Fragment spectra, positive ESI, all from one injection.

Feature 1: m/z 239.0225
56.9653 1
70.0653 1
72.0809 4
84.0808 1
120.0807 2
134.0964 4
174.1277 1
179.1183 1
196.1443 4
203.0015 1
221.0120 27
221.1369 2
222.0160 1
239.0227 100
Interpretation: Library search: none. Formula: undetermined. Neutral losses: H2O to 221.0120. Retention 1.2 min.

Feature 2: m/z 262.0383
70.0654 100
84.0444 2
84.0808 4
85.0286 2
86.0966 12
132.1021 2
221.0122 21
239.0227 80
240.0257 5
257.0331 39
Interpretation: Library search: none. Formula: undetermined. Small ions: 70.0654 C4H8N+. Commonly read as 70.0654 (proline immonium), though other structures fit. Retention 1.2 min.

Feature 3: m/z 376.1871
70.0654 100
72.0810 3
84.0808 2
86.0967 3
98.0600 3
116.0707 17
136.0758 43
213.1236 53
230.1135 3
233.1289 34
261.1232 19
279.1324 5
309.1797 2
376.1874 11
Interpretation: [M+H]+ of C19H25N3O5; probably Tyr-Pro-Pro, NC(Cc1ccc(O)cc1)C(=O)N1CCCC1C(=O)N1CCCC1C(=O)O or a near isomer. Estimated probability 0.74. Retention 1.2 min.
Possible structures for C19H25N3O5 [M+H]+ (probability): 0.74 Tyr-Pro-Pro, NC(Cc1ccc(O)cc1)C(=O)N1CCCC1C(=O)N1CCCC1C(=O)O; 0.26 something else
Peak formulas, by exact mass: 376.1874: C19H26N3O5+ (precursor); 261.1232: C14H17N2O3+ (loss of C5H9NO2); 233.1289: C13H17N2O2+ (loss of C6H9NO3); 213.1236: C10H17N2O3+ (loss of C9H9NO2); 136.0758: C8H10NO+; 116.0707: C5H10NO2+; 70.0654: C4H8N+

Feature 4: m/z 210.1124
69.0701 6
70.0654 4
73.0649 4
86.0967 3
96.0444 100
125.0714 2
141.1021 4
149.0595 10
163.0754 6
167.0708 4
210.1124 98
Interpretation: Tentative composition C11H16NO3+. Estimated probability 0.58. Retention 1.2 min.
Possible structures for C11H15NO3 [M+H]+ (probability): 0.11 6-(4-oxo-1-pyridinyl)hexanoic acid, O=C(O)CCCCCn1ccc(=O)cc1; 0.05 6-pyridin-3-yloxyhexanoic acid, O=C(O)CCCCCOc1cccnc1; 0.84 something else
Peak formulas, by exact mass: 210.1124: C11H16NO3+ (precursor); 163.0754: C10H11O2+ (loss of CH5NO); 149.0595: C9H9O2+ (loss of C2H7NO); 96.0444: C5H6NO+ (loss of C6H10O2); 69.0701: C5H9+ (loss of C6H7NO3)

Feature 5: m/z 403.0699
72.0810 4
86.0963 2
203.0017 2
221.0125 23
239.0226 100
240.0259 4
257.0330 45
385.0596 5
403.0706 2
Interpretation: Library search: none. Ranked ion formulas (unconfirmed): C17H15N4O6S+ (score 0.62, explains 97%). Under C17H15N4O6S+: fragments: 385.0596 C17H13N4O5S+, 257.0330 C8H9N4O4S+, 239.0226 C8H7N4O3S+, 221.0125 C8H5N4O2S+. Retention 1.2 min.

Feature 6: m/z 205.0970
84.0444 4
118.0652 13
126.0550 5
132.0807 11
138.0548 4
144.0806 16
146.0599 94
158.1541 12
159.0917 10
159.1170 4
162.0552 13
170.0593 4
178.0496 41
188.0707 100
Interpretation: Likely Tryptophan, NC(Cc1c[nH]c2ccccc12)C(=O)O (C11H12N2O2, [M+H]+). Class: Indoles and derivatives. Estimated probability 0.81. Retention 1.3 min.
Possible structures for C11H12N2O2 [M+H]+ (probability): 0.81 Tryptophan, NC(Cc1c[nH]c2ccccc12)C(=O)O; 0.19 something else
Peak formulas, by exact mass: 188.0707: C11H10NO2+ (loss of NH3); 162.0552: C9H8NO2+ (loss of C2H5N); 159.0917: C10H11N2+ tryptophan immonium; 146.0599: C9H8NO+ (loss of C2H5NO); 144.0806: C10H10N+ (loss of CH3NO2); 132.0807: C9H10N+ (loss of C2H3NO2); 126.0550: C6H8NO2+ (loss of C5H5N); 118.0652: C8H8N+ (loss of C3H5NO2); 84.0444: C4H6NO+ (loss of C7H7NO)

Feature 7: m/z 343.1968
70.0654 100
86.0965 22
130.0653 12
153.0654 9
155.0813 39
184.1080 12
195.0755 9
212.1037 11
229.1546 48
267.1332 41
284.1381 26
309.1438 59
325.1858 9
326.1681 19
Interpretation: [M+H]+ of C15H26N4O5; a weak lead is Asn-Pro-Ile, CCC(C)C(NC(=O)C1CCCN1C(=O)C(N)CC(N)=O)C(=O)O or something close to it. Estimated probability 0.52. Retention 1.3 min.
Possible structures for C15H26N4O5 [M+H]+ (probability): 0.14 Asn-Pro-Ile, CCC(C)C(NC(=O)C1CCCN1C(=O)C(N)CC(N)=O)C(=O)O; 0.08 Asn-Pro-Leu, CC(C)CC(NC(=O)C1CCCN1C(=O)C(N)CC(N)=O)C(=O)O; 0.78 something else
Peak formulas, by exact mass: 325.1858: C15H25N4O4+ (loss of H2O); 267.1332: C13H19N2O4+ (loss of C2H8N2O); 229.1546: C11H21N2O3+ (loss of C4H6N2O2); 212.1037: C9H14N3O3+ (loss of C6H13NO2); 195.0755: C9H11N2O3+ (loss of C6H16N2O2); 184.1080: C8H14N3O2+ (loss of C7H13NO3); 155.0813: C7H11N2O2+ (loss of C8H16N2O3); 153.0654: C7H9N2O2+ (loss of C8H18N2O3); 130.0653: C9H8N+; 86.0965: C5H12N+; 70.0654: C4H8N+

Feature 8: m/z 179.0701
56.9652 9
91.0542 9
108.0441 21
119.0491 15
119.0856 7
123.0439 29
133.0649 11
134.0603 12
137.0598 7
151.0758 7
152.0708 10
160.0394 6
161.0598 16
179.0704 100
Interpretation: C10H11O3+; most likely C10H10O3 as [M+H]+. No structure assigned. Estimated probability 0.72. Retention 1.3 min.
Possible structures (probability): 0.07 Coniferyl aldehyde, COc1cc(C=CC=O)ccc1O as [M+H]+; 0.04 3-(3-hydroxy-4-methoxyphenyl)prop-2-enal, COc1ccc(C=CC=O)cc1O as [M+H]+; 0.03 3-(3,4-dihydroxyphenyl)-2-methylpropanoic acid, CC(Cc1ccc(O)c(O)c1)C(=O)O as [M+H-H2O]+; 0.86 something else
Peak formulas, by exact mass: 179.0704: C10H11O3+ (precursor); 161.0598: C10H9O2+ (loss of H2O); 151.0758: C9H11O2+ (loss of CO); 137.0598: C8H9O2+ (loss of C2H2O); 133.0649: C9H9O+ (loss of CH2O2); 123.0439: C7H7O2+ (loss of C3H4O); 119.0491: C8H7O+ (loss of C2H4O2); 91.0542: C7H7+ (loss of C3H4O3)

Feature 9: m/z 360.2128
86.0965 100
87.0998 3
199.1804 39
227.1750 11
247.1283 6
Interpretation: C16H30N3O6+; most likely C16H29N3O6 as [M+H]+. No structure assigned. Estimated probability 0.99. Retention 1.3 min.
Possible structures for C16H29N3O6 [M+H]+ (probability): 0.11 Ile-Ile-Asp, CCC(C)C(N)C(=O)NC(C(=O)NC(CC(=O)O)C(=O)O)C(C)CC; 0.09 Ile-Leu-Asp, CCC(C)C(N)C(=O)NC(CC(C)C)C(=O)NC(CC(=O)O)C(=O)O; 0.08 Leu-Ile-Asp, CCC(C)C(NC(=O)C(N)CC(C)C)C(=O)NC(CC(=O)O)C(=O)O; 0.06 Leu-Leu-Asp, CC(C)CC(N)C(=O)NC(CC(C)C)C(=O)NC(CC(=O)O)C(=O)O; 0.66 something else
Peak formulas, by exact mass: 247.1283: C10H19N2O5+ (loss of C6H11NO); 227.1750: C12H23N2O2+ (loss of C4H7NO4); 199.1804: C11H23N2O+ (loss of C5H7NO5); 86.0965: C5H12N+

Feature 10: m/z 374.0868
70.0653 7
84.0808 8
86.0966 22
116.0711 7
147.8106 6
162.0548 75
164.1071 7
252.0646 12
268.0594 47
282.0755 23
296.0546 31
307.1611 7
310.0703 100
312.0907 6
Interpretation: Tentative composition C18H16NO8+. Estimated probability 0.89. Retention 1.3 min.
Peak formulas, by exact mass: 310.0703: C17H12NO5+ (loss of CH2O2 + H2O); 296.0546: C16H10NO5+ (loss of C2H6O3); 282.0755: C16H12NO4+ (loss of C2H4O4); 268.0594: C15H10NO4+ (loss of C3H6O4); 252.0646: C15H10NO3+ (loss of C3H6O5); 162.0548: C9H8NO2+; 70.0653: C4H8N+

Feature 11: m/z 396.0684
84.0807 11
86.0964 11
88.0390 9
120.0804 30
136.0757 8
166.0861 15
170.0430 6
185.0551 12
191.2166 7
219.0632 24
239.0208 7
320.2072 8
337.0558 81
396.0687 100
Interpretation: Tentative composition C18H15NNaO8+. This ion alone may not settle the call. Estimated probability 0.87. Retention 1.3 min.
Peak formulas, by exact mass: 396.0687: C18H15NNaO8+ (precursor); 337.0558: C16H12NNaO6+•; 136.0757: C8H10NO+; 120.0804: C8H10N+; 88.0390: C3H6NO2+

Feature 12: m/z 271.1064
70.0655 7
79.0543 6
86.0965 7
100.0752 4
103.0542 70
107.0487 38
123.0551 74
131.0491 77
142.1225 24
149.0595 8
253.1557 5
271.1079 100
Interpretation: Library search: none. Ranked ion formulas (unconfirmed): C15H15N2O3+ (score 0.24, explains 86%); C10H16ClN6O+ (score 0.19, explains 96%); C9H16N6O2P+ (score 0.08, explains 96%). Small ions: 123.0551 C6H7N2O+, 103.0542 C8H7+, 86.0965 C5H12N+, 79.0543 C6H7+, 70.0655 C4H8N+. Retention 1.3 min.

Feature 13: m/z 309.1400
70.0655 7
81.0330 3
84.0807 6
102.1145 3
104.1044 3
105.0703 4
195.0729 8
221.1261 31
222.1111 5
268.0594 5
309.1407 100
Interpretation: Tentative composition C13H22N2NaO5+. Estimated probability 0.60. Retention 1.3 min.
Peak formulas, by exact mass: 309.1407: C13H22N2NaO5+ (precursor); 222.1111: C10H17NNaO3+ (loss of C3H5NO2); 221.1261: C10H18N2NaO2+ (loss of C3H4O3); 105.0703: C8H9+; 84.0807: C5H10N+; 81.0330: C5H5O+; 70.0655: C4H8N+

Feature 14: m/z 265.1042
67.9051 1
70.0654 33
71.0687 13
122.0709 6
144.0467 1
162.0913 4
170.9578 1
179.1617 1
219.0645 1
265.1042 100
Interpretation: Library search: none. Formula: undetermined. Small ions: 122.0709 C6H8N3+, 70.0654 C4H8N+. Commonly read as 70.0654 (proline immonium), though other structures fit. Retention 1.3 min.

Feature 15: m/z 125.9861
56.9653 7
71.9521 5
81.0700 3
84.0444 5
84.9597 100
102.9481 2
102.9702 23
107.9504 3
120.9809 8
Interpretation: Probably not a sample metabolite as such: calcium adduct ion, CaC3H4NO2+. Estimated probability 0.65. Retention 1.3 min.

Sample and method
Organism or sample type: Homo sapiens
Acquired on: Q Exactive
Preparation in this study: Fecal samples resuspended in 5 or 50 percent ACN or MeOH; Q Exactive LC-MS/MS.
Sample metadata: extract: 5% acetonitrile; material: feces
Data set: Fecal characterization test dataset
